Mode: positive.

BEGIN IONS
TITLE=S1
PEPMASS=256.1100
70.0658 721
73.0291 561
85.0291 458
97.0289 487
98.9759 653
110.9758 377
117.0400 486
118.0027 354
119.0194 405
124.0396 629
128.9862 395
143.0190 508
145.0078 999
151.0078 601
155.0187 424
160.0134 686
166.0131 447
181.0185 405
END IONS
Likely inorganic or metal-containing ion. A better scan would help confirm this. Confidence 0.78. RT = 0.3 min

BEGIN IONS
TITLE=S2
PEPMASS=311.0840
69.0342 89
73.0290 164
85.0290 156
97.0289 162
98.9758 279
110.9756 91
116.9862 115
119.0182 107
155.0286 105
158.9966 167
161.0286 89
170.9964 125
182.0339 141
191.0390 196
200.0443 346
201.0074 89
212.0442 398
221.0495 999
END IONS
Reads as calcium adduct ion (CaC10H23O6S+). Confidence 0.70. RT = 0.3 min

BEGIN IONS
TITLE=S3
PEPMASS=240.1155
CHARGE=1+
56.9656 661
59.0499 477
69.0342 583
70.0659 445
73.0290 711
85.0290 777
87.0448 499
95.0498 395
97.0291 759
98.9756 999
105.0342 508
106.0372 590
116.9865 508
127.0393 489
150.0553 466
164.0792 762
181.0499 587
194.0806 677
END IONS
Likely metal adduct ion. A better scan would help confirm this. Confidence 0.69. RT = 0.3 min

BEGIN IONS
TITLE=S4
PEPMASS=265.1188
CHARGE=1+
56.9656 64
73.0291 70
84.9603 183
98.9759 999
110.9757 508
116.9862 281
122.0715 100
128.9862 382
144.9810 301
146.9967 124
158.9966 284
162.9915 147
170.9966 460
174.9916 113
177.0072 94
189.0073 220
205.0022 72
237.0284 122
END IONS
Reads as calcium adduct ion (CaC7H21N4O4+). Confidence 0.87. RT = 0.3 min

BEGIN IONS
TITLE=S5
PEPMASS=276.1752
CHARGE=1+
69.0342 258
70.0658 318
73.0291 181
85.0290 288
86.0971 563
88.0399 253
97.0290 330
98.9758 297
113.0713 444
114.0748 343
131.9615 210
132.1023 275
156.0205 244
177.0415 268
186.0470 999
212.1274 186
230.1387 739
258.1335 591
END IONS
Likely inorganic or metal-containing ion. A better scan would help confirm this. Confidence 0.77. RT = 0.3 min

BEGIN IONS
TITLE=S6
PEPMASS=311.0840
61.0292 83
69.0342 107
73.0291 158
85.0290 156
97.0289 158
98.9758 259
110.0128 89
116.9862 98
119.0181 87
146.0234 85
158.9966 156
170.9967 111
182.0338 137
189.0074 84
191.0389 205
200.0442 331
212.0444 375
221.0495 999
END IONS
Reads as calcium adduct ion (CaC10H23O6S+). Confidence 0.70. RT = 0.3 min

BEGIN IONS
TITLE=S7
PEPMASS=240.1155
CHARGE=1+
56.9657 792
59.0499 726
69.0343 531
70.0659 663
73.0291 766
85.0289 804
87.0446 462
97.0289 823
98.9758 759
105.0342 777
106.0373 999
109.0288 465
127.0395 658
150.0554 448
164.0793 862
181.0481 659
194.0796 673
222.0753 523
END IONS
Likely metal adduct ion. A better scan would help confirm this. Confidence 0.69. RT = 0.3 min

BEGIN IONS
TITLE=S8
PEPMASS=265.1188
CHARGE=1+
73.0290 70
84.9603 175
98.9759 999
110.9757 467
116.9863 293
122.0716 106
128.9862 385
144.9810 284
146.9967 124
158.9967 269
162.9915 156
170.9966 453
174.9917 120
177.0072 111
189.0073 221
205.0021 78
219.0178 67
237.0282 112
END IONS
Reads as calcium adduct ion (CaC7H21N4O4+). Confidence 0.87. RT = 0.3 min

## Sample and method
Source given for the study: chemicals
Mass spectrometer: Q Exactive Plus
Dose: 10 uM
Material: carnitine
Time: 45 min
Setting: Bench surface
Dataset: Swabbing Project Massive Documents data
